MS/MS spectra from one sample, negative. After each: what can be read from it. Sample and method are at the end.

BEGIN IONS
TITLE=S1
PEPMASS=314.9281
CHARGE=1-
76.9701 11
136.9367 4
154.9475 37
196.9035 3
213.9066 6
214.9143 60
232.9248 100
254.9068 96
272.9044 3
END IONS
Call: Likely inorganic or metal-containing ion. Confidence 0.80. RT = 2.1 min CE 77.

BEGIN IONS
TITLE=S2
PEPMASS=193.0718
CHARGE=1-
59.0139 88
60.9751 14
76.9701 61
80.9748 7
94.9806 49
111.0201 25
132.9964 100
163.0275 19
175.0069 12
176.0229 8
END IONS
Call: Composition C7H13O6-; not identified further. This scan alone may not settle the call. Some main peaks are unassigned, so the spectrum may be mixed. RT = 2.0 min CE 77.

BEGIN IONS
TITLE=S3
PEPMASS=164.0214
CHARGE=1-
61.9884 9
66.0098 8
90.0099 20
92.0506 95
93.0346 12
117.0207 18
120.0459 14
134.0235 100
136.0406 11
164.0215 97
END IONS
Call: Unknown. RT = 1.9 min CE 77.

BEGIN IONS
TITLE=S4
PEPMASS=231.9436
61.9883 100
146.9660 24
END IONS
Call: Likely inorganic or metal-containing ion. Confidence 0.80. RT = 1.9 min CE 77.

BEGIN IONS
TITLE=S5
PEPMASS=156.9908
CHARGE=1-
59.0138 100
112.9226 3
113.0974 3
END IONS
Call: Precursor loses H3PO4 to 59.0138. Fragments with one fitting formula: 59.0138 C2H3O2-. The spectrum may be mixed. RT = 1.9 min CE 77.

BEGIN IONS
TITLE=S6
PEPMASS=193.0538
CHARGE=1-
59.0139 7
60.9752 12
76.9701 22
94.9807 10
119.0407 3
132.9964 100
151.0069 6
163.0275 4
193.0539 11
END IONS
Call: Ranked ion formulas (unconfirmed): C7H13O4S- (72% of fragment height). If right, neutral C7H14O4S, [M-H]-. If C7H13O4S-: assigned ions: 151.0069 C4H7O4S-, 132.9964 C4H5O3S-, 94.9807 CH3O3S-, 76.9701 CHO2S-, 60.9752 CHOS-, 59.0139 C2H3O2-. The spectrum may be mixed. RT = 2.0 min CE 77.

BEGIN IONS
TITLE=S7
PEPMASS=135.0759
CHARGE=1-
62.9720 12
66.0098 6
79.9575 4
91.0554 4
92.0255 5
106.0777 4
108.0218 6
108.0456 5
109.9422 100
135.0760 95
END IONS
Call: No annotation. RT = 2.1 min CE 77.

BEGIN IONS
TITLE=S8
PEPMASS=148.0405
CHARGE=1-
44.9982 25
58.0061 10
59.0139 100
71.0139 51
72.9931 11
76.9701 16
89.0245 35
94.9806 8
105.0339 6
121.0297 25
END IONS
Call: Not annotated. The spectrum may be mixed. RT = 2.0 min CE 77.

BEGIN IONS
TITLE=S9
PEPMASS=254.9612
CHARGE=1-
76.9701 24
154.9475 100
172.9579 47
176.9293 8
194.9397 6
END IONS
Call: Likely inorganic or metal-containing ion. Confidence 0.80. The spectrum may be mixed. RT = 2.0 min CE 77.

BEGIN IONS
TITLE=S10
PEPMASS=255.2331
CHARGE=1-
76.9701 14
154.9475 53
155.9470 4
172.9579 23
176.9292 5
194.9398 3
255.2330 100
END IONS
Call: Composition C16H31O2-; not identified further. RT = 2.1 min CE 77.

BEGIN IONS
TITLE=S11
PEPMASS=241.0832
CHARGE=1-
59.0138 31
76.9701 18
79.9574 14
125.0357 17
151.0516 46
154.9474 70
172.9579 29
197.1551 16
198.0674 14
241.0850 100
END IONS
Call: Composition C10H13N2O5-; not identified further. RT = 2.1 min CE 77.

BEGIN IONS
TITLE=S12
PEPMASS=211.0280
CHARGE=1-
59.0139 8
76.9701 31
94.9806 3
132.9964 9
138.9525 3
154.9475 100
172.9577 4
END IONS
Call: Likely inorganic or metal-containing ion. Confidence 0.80. The spectrum may be mixed. RT = 2.1 min CE 77.

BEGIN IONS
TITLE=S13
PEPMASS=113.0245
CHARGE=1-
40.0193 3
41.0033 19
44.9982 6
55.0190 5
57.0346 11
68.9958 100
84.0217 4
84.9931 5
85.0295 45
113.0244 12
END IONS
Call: C5H5O3-; most likely C5H6O3 as [M-H]-. No structure assigned. Some main peaks are unassigned, so the spectrum may be mixed. The spectrum may be mixed. RT = 1.8 min CE 77.

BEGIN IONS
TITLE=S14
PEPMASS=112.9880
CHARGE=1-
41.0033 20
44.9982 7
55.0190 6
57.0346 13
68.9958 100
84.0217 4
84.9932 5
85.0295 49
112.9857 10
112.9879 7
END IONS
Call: Ion formula probably C4HO4-. This spectrum alone may not be enough to confirm it. The spectrum may be mixed. RT = 1.9 min CE 77.

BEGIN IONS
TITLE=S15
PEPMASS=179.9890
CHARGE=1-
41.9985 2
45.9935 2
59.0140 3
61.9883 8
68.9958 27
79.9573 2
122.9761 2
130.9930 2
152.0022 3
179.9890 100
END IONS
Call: Ion formula probably C3F6NO-. This scan alone may not settle the call. Confidence 0.77. RT = 1.9 min CE 77.
Peak formulas, by exact mass: 179.9890: C3F6NO- (precursor); 130.9930: C3F5- (FNO lost); 68.9958: CF3-; 41.9985: CNO-

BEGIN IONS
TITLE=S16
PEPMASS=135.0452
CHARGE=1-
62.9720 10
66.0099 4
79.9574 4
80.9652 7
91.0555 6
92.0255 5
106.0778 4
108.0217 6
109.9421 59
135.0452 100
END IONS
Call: C8H7O2-; most likely C8H8O2 as [M-H]-. No structure assigned. The spectrum may be mixed. RT = 2.0 min CE 77.

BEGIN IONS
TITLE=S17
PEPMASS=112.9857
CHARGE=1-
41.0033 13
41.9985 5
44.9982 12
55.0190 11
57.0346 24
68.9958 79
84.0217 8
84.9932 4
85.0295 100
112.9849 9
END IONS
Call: C2F3O2-; most likely C2HF3O2 as [M-H]-. No structure assigned. Some main peaks are unassigned, so the spectrum may be mixed. The spectrum may be mixed. RT = 2.0 min CE 77.

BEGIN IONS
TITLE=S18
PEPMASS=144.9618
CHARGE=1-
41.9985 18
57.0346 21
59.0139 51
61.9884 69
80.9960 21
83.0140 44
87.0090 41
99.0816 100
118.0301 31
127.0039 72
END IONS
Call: Composition C6H3Cl2-; not identified further. Possibly formed in the source. Some main peaks are unassigned, so the spectrum may be mixed. RT = 1.8 min CE 77.

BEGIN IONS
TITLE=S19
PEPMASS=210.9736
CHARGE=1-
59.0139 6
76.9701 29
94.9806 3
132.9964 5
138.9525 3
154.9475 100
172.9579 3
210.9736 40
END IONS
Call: Likely inorganic or metal-containing ion. Confidence 0.80. RT = 2.0 min CE 77.

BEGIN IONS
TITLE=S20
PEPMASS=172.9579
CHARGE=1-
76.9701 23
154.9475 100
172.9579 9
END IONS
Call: Likely inorganic or metal-containing ion. Confidence 0.80. RT = 2.0 min CE 77.

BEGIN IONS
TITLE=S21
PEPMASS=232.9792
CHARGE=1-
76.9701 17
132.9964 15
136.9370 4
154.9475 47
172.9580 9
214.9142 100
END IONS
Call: Likely inorganic or metal-containing ion. Confidence 0.80. The spectrum may be mixed. RT = 2.1 min CE 77.

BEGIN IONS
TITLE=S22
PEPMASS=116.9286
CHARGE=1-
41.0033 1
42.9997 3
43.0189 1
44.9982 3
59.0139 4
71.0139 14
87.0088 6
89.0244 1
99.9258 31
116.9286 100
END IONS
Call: No confident match or formula. RT = 2.0 min CE 77.

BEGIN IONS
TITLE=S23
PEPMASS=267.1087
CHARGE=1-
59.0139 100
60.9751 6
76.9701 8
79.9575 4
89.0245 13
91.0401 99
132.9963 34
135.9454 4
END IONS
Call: Ion formula probably C10H19O8-. Confidence 0.67. RT = 2.0 min CE 77.
Peak formulas, by exact mass: 91.0401: C3H7O3-; 89.0245: C3H5O3-; 59.0139: C2H3O2-

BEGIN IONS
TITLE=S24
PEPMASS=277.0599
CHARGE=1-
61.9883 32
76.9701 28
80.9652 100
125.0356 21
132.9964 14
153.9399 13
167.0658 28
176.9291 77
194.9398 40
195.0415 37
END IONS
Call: Composition C10H14ClN2O5-; not identified further. This ion alone may not settle the call. Some main peaks are unassigned, so the spectrum may be mixed. RT = 1.9 min CE 77.

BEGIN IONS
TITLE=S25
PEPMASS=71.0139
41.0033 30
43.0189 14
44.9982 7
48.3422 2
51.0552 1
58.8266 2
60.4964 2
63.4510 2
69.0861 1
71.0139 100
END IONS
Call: C3H3O2-; most likely C3H4O2 as [M-H]-. No structure assigned. Confidence 0.95. RT = 2.0 min CE 77.
Chance of each structure for C3H4O2 [M-H]-: Acrylic acid, C=CC(=O)O, p=0.36; something else, p=0.64
Peak formulas, by exact mass: 71.0139: C3H3O2- (precursor); 44.9982: CHO2- (C2H2 lost); 43.0189: C2H3O- (CO lost); 41.0033: C2HO- (CH2O lost)

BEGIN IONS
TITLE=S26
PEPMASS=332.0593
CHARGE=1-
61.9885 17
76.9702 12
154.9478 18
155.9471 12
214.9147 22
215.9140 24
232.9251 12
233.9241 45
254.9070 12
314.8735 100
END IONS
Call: Likely inorganic or metal-containing ion. Confidence 0.80. RT = 2.0 min CE 77.

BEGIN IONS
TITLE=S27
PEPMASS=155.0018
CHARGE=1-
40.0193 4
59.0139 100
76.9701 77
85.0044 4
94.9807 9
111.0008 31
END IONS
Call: [M+CH3COO]- of CH4O3S; best candidate, uncertain: Methanesulfonic acid, CS(=O)(=O)O. This ion alone may not settle the call. Confidence 0.66. RT = 2.0 min CE 77.
Peak formulas, by exact mass: 94.9807: CH3O3S- (C2H4O2 lost); 76.9701: CHO2S- (C2H6O3 lost); 59.0139: C2H3O2- (CH4O3S lost)

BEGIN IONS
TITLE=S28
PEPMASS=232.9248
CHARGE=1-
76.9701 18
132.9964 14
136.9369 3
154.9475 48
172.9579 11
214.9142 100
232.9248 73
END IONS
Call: Likely inorganic or metal-containing ion. Confidence 0.80. RT = 2.0 min CE 77.

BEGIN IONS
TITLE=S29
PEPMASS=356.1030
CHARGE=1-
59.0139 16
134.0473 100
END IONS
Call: Likely 5'-methylthioadenosine, CSCC1OC(n2cnc3c(N)ncnc32)C(O)C1O (C11H15N5O3S, [M+CH3COO]-). Confidence 0.81. RT = 2.0 min CE 77.
Chance of each structure for C11H15N5O3S [M+CH3COO]-: 5'-methylthioadenosine, CSCC1OC(n2cnc3c(N)ncnc32)C(O)C1O, p=0.81; something else, p=0.19
Peak formulas, by exact mass: 134.0473: C5H4N5- deprotonated adenine; 59.0139: C2H3O2-

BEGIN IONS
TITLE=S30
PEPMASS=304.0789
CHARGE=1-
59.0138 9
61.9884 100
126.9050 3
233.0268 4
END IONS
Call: Fragments with one fitting formula: 59.0138 C2H3O2-. Ranked ion formulas (unconfirmed): C10H14N3O8- (46% of fragment height). RT = 2.0 min CE 77.

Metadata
Source: Mus musculus
Instrument: Thermo orbitrap exploris 240
Sample metadata: genotype: control (empty vector); treatment: 13C-labelled BCAA (Leu, Ile, Val) tracer; material: differentiated brown adipocytes; time: 2 h; Cell; chromatography: HILIC; ACQUITY UPLC BEH Amide (100 × 2.1mm, 1.7um)
Study: 13C BCAA tracing in differentiated brown adipocyte
Accession: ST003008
